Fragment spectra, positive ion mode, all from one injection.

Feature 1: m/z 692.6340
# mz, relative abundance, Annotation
59.050, 100, C3H7O+
73.029, 63, C3H5O2+
87.045, 24, C4H7O2+
89.060, 34, 
115.076, 31, C6H11O2+
117.091, 56, C6H13O2+
133.086, 41, 
165.092, 16, C10H13O2+
175.133, 21, 
177.112, 17, 
233.174, 17, 
277.216, 20, C18H29O2+
321.242, 19, 
551.501, 19, 
Result: Tentative composition C47H82NO2+. (p = 0.56). RT 17.1 min. Energy setting: 20.
Chance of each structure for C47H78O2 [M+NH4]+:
6% CCCCCC=CCC=CCC=CCCCCC(=O)OC1CCC2(C)C(=CCC3C2CCC2(C)C(C(C)CCC(CC)C(C)C)CCC32)C1
5% CCCCCC=CCC=CCC=CCC=CCCCC(=O)OC1CCC2(C)C(CCC3C2CCC2(C)C(C(C)CCCC(C)C)CCC32)C1
89% other

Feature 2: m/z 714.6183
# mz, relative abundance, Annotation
59.050, 100, C3H7O+
101.060, 33, C5H9O2+
115.076, 24, C6H11O2+
117.091, 57, C6H13O2+
143.016, 19, 
175.133, 19, 
215.916, 13, 
233.176, 13, 
283.263, 17, C18H35O2+
310.034, 14, 
441.322, 33, 
551.503, 16, 
562.501, 14, 
684.787, 13, 
Result: Tentative composition C47H81NNaO2+. This ion alone may not settle the call. (p = 0.64). RT 17.1 min. Energy setting: 20.

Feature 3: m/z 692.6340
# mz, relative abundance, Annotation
57.035, 14, C3H5O+
59.050, 100, C3H7O+
73.029, 69, C3H5O2+
87.045, 29, C4H7O2+
89.060, 31, 
115.087, 14, 
117.091, 47, C6H13O2+
133.086, 48, 
175.133, 39, 
205.107, 22, 
269.138, 15, 
277.216, 21, C18H29O2+
Result: Tentative composition C47H82NO2+. (p = 0.56). RT 17.1 min. Energy setting: 20.
Chance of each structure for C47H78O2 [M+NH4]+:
6% CCCCCC=CCC=CCC=CCCCCC(=O)OC1CCC2(C)C(=CCC3C2CCC2(C)C(C(C)CCC(CC)C(C)C)CCC32)C1
5% CCCCCC=CCC=CCC=CCC=CCCCC(=O)OC1CCC2(C)C(CCC3C2CCC2(C)C(C(C)CCCC(C)C)CCC32)C1
89% other

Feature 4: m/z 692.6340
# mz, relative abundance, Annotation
59.050, 100, C3H7O+
73.029, 61, C3H5O2+
87.045, 23, C4H7O2+
89.060, 30, 
117.091, 55, C6H13O2+
133.086, 39, 
175.133, 31, 
177.112, 34, 
205.108, 25, 
291.215, 16, 
466.488, 13, 
515.408, 14, 
551.502, 24, 
Result: Tentative composition C47H82NO2+. (p = 0.56). RT 17.1 min. Energy setting: 20.

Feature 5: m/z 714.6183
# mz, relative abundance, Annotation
59.050, 100, C3H7O+
84.891, 13, 
101.060, 28, C5H9O2+
101.097, 16, C6H13O+
108.086, 13, 
117.091, 79, C6H13O2+
157.122, 19, 
175.133, 24, 
233.175, 24, 
265.791, 14, 
426.791, 12, 
441.320, 18, 
463.697, 12, 
514.318, 13, 
Result: Tentative composition C47H81NNaO2+. This ion alone may not settle the call. (p = 0.60). RT 17.1 min. Energy setting: 20.

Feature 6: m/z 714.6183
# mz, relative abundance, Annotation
57.034, 22, C3H5O+
59.050, 100, C3H7O+
87.045, 15, C4H7O2+
101.060, 39, C5H9O2+
115.076, 33, C6H11O2+
117.091, 85, C6H13O2+
212.061, 13, 
233.175, 25, 
258.218, 16, C16H29NNa+
396.969, 15, 
441.323, 21, 
470.755, 16, 
539.549, 14, 
551.507, 24, 
Result: Tentative composition C47H81NNaO2+. This ion alone may not settle the call. (p = 0.54). RT 17.2 min. Energy setting: 20.

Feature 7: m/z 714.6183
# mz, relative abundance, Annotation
57.034, 20, C3H5O+
59.050, 100, C3H7O+
89.061, 16, 
101.060, 26, C5H9O2+
115.076, 25, C6H11O2+
117.091, 63, C6H13O2+
175.133, 34, 
441.319, 27, 
449.283, 12, 
551.506, 23, 
Result: Tentative composition C47H81NNaO2+. This ion alone may not settle the call. (p = 0.62). RT 17.1 min. Energy setting: 20.

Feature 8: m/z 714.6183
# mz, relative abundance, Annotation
59.050, 100, C3H7O+
87.045, 22, C4H7O2+
99.081, 16, C6H11O+
101.060, 24, C5H9O2+
101.096, 15, C6H13O+
117.091, 33, C6H13O2+
133.086, 21, 
143.017, 24, 
157.122, 18, 
197.081, 28, 
233.175, 22, 
410.120, 16, 
441.320, 34, 
551.503, 51, 
Result: Tentative composition C47H81NNaO2+. This ion alone may not settle the call. (p = 0.61). RT 17.0 min. Energy setting: 20.

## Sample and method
Source: Homo sapiens
Acquired on: Thermo Q Exactive Plus Orbitrap
Sample metadata: clinical group: obese; material: adipose tissue; depot location: Subcutaneous
Dataset: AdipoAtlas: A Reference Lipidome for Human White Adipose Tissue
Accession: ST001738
